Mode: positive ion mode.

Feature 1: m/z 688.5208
87.044 8 C4H7O2+
89.059 100 C4H9O2+
133.085 88 C6H13O3+
175.097 3
177.111 22 C8H17O4+
221.138 3
503.306 6 C22H47O12+ (C12H27N lost)
-> C34H74NO12+; most likely C34H70O12 as [M+NH4]+. No structure assigned. Class: Organooxygen compounds. (p = 0.89). RT = 909 s.
Ranked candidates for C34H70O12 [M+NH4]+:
CCCCCCCCCCCCOCCOCCOCCOCCOCCOCCOCCOCCOCCOCCOCCO, p=0.36
CCCCCCCCCCC(C)OCCOCCOCCOCCOCCOCCOCCOCCOCCOCCOCCO (in silico), p=0.04
not listed, p=0.60

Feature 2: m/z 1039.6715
86.096 7 C5H12N+
104.107 84 C5H14NO+
105.110 14
184.073 100 C5H15NO4P+
185.077 19
186.078 6
502.328 7 C26H49NO6P+
503.332 10
504.335 7 C26H52NO4P2+
520.339 27
521.343 40
522.345 29
-> Ion formula probably C52H101N2O14P2+. Class: Glycerophospholipids. (p = 0.84). RT = 909 s

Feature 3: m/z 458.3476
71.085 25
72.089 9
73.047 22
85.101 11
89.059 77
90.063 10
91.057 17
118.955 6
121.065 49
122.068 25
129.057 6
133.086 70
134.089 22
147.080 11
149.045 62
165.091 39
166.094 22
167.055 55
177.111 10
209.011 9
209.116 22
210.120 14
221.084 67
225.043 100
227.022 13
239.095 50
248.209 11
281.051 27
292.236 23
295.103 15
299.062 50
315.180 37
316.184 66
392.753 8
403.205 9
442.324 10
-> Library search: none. No formula scored well. Fragments with one fitting formula: 165.091 C10H13O2+, 133.086 C6H13O3+, 121.065 C8H9O+, 89.059 C4H9O2+, 85.101 C6H13+, 71.085 C5H11+. Commonly read as 133.086 (polyethylene glycol unit), 89.059 (polyethylene glycol unit), though other structures fit. RT = 910 s

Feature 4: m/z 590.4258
71.086 15 C5H11+
85.101 14 C6H13+
87.044 15 C4H7O2+
89.060 92
121.065 21 C8H9O+
130.050 12
131.070 7 C6H11O3+
133.086 100
147.080 10 C10H11O+
149.096 5 C10H13O+
163.112 4
165.091 29 C10H13O2+
177.112 25
191.106 6 C12H15O2+
209.117 12 C12H17O3+
211.133 3
221.138 4
235.133 4
247.205 34 C17H27O+
273.221 6 C19H29O+
291.231 67 C19H31O2+
317.247 3
335.258 9
359.206 3
447.258 11 C22H39O9+ (C9H21N lost)
573.398 11 C31H57O9+ (NH3 lost)
-> [M+NH4]+ of C31H56O9; a weak lead is CCCCCCCCCc1ccc(OCCOCCOCCOCCOCCOCCOCCOCCO)cc1 or something close to it. Class: Phenol ethers. (p = 0.52). RT = 910 s.
Ranked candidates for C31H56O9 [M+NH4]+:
CCCCCCCCCc1ccc(OCCOCCOCCOCCOCCOCCOCCOCCO)cc1, p=0.30
CCCCCCC(C)(C)c1ccc(OCCOCCOCCOCCOCCOCCOCCOCCO)cc1, p=0.20
not listed, p=0.50

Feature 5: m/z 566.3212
86.096 14 C5H12N+
104.106 100 C5H14NO+
146.981 14 C2H5NaO4P+
184.073 3
383.255 4
507.248 58 C25H41NaO7P+ (C3H9N lost)
566.321 7 C28H50NNaO7P+ (precursor)
-> A weak lead: LPC 20:4, C28H50NO7P, [M+Na]+. (p = 0.54). RT = 911 s

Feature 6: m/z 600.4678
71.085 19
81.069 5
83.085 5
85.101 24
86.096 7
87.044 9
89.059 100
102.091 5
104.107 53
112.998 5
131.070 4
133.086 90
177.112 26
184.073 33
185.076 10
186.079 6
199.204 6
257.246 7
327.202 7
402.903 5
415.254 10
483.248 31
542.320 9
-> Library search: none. No formula scored well. Fragments with one fitting formula: 133.086 C6H13O3+, 104.107 C5H14NO+, 89.059 C4H9O2+, 87.044 C4H7O2+, 86.096 C5H12N+, 85.101 C6H13+, 83.085 C6H11+, 71.085 C5H11+. Commonly read as 133.086 (polyethylene glycol unit), 104.107 (choline), 89.059 (polyethylene glycol unit), though other structures fit. RT = 911 s

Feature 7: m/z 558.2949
74.096 3
86.096 14 C5H12N+
87.100 3
104.107 100 C5H14NO+
105.110 26
133.085 4
500.225 15
-> A weak lead: LPC 18:2, C26H50NO7P, [M+K]+. (p = 0.55). RT = 912 s

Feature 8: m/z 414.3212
57.070 10 C4H9+
71.085 36 C5H11+
87.043 6 C4H7O2+
89.059 48
102.128 13
119.085 7 C9H11+
121.064 69 C8H9O+
129.054 5 C6H9O3+
133.064 13 C9H9O+
133.085 35
134.068 6
135.080 5 C9H11O+
147.080 9 C10H11O+
165.091 62 C10H13O2+
177.112 10
209.117 15 C12H17O3+
247.206 8
271.153 100 C14H23O5+ (C9H21N lost)
291.233 8
318.903 5
402.821 6
-> C23H44NO5+; most likely C23H40O5 as [M+NH4]+. No structure assigned. (p = 0.96). RT = 912 s.
Ranked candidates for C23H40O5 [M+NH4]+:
CCCCCCC(C)(C)c1ccc(OCCOCCOCCOCCO)cc1, p=0.30
not listed, p=0.70

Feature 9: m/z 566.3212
82.978 4
86.096 10 C5H12N+
104.107 100 C5H14NO+
105.110 21
118.862 4
146.981 16 C2H5NaO4P+
330.020 4
384.260 4
507.248 9 C25H41NaO7P+ (C3H9N lost)
508.251 61
-> Probably LPC 20:4, C28H50NO7P, as [M+Na]+. (p = 0.74). RT = 912 s

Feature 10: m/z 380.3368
57.070 24 C4H9+
71.085 21 C5H11+
80.064 5
85.101 12 C6H13+
89.059 87
107.070 8 C4H11O3+
133.086 65
151.097 12 C6H15O4+
177.112 12
195.122 100 C8H19O5+ (C12H27N lost)
-> [M+NH4]+ of C20H42O5; a weak lead is 3,6,9,12-Tetraoxatetracosan-1-ol, CCCCCCCCCCCCOCCOCCOCCOCCO or something close to it. Class: Organooxygen compounds. (p = 0.51). RT = 913 s.
Ranked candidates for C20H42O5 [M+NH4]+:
3,6,9,12-Tetraoxatetracosan-1-ol, CCCCCCCCCCCCOCCOCCOCCOCCO, p=0.51
2-[2-[2-(2-dodecan-2-yloxyethoxy)ethoxy]ethoxy]ethanol, CCCCCCCCCCC(C)OCCOCCOCCOCCO, p=0.09
2-[2-[2-(2-dodecan-3-yloxyethoxy)ethoxy]ethoxy]ethanol, CCCCCCCCCC(CC)OCCOCCOCCOCCO, p=0.06
not listed, p=0.34

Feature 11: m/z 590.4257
71.085 7 C5H11+
85.101 6 C6H13+
86.096 14
87.044 6 C4H7O2+
89.059 41
90.063 8
91.064 3
104.106 100
121.064 7 C8H9O+
122.068 4
133.085 30
134.089 12
135.090 5
146.981 17
165.090 10 C10H13O2+
166.094 6
177.111 6
178.115 5
184.073 5
247.204 6 C17H27O+
248.208 7
249.212 3
291.232 8 C19H31O2+
292.235 13
293.237 10
409.273 4
533.263 47
575.409 3
-> Ion formula probably C31H60NO9+. (p = 0.77). RT = 913 s

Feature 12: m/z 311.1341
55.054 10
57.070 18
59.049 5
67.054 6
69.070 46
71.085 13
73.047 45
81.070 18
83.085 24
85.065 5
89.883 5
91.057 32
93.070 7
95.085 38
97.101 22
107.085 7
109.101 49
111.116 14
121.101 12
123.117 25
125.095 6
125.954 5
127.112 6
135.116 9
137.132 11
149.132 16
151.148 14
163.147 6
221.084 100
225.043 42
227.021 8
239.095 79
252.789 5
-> Reads as metal adduct ion. (p = 0.87). RT = 914 s

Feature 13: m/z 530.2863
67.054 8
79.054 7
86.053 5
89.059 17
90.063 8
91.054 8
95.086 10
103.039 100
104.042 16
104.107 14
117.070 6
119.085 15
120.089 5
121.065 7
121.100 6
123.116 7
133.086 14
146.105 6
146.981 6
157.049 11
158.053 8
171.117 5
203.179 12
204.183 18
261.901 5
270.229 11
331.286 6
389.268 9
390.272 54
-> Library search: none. Formula candidates: C28H40N3O7+ (87% of fragment height). Fragments with one fitting formula: 171.117 C13H15+, 157.049 C7H9O4+, 133.086 C6H13O3+, 123.116 C9H15+, 121.100 C9H13+, 121.065 C8H9O+, 119.085 C9H11+, 117.070 C9H9+, 104.107 C5H14NO+, 103.039 C4H7O3+, 95.086 C7H11+, 91.054 C7H7+, 89.059 C4H9O2+, 79.054 C6H7+, 67.054 C5H7+. Commonly read as 89.059 (polyethylene glycol unit), though other structures fit. RT = 915 s

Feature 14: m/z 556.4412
71.085 23 C5H11+
83.085 11 C6H11+
85.101 27 C6H13+
87.044 5 C4H7O2+
89.060 100 C4H9O2+
97.101 4 C7H13+
99.117 5 C7H15+
133.086 100 C6H13O3+
177.112 32 C8H17O4+
221.138 5 C10H21O5+
242.284 7 C16H36N+
283.174 9 C12H27O7+
371.228 21 C16H35O9+ (C12H27N lost)
432.872 3
-> [M+NH4]+ of C28H58O9; a weak lead is Octaethylene glycol monododecyl ether, CCCCCCCCCCCCOCCOCCOCCOCCOCCOCCOCCOCCO or something close to it. Class: Organooxygen compounds. (p = 0.56). RT = 916 s.
Ranked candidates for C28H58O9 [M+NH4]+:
Octaethylene glycol monododecyl ether, CCCCCCCCCCCCOCCOCCOCCOCCOCCOCCOCCOCCO, p=0.56
not listed, p=0.44

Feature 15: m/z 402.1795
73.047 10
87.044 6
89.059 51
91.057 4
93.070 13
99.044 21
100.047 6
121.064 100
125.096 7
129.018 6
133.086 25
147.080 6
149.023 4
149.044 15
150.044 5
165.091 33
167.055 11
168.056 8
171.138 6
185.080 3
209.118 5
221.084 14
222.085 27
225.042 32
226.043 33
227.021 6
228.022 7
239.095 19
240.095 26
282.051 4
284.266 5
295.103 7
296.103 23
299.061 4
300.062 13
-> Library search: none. No formula scored well. Fragments with one fitting formula: 171.138 C10H19O2+, 149.044 C5H9O5+, 133.086 C6H13O3+, 129.018 C5H5O4+, 125.096 C8H13O+, 121.064 C8H9O+, 99.044 C5H7O2+, 93.070 C7H9+, 89.059 C4H9O2+, 87.044 C4H7O2+. Commonly read as 133.086 (polyethylene glycol unit), 89.059 (polyethylene glycol unit), though other structures fit. RT = 916 s

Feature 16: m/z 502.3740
71.085 6 C5H11+
85.101 4 C6H13+
86.096 13 C5H12N+
89.059 26
90.063 6
104.106 100 C5H14NO+
121.064 8 C8H9O+
122.068 5
133.085 20
134.089 9
135.090 4
146.981 13
165.090 10 C10H13O2+
166.094 7
177.111 4
210.120 3
247.205 3
248.209 4
290.247 4
291.231 5
292.235 6
293.238 7
299.258 6 C18H35O3+
360.209 7
361.212 11
363.279 4
445.232 59
487.353 5
-> Ion formula probably C27H52NO7+. (p = 0.70). RT = 917 s

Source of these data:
Organism or sample type: Homo sapiens
Instrument: Orbitrap Eclipse
Material: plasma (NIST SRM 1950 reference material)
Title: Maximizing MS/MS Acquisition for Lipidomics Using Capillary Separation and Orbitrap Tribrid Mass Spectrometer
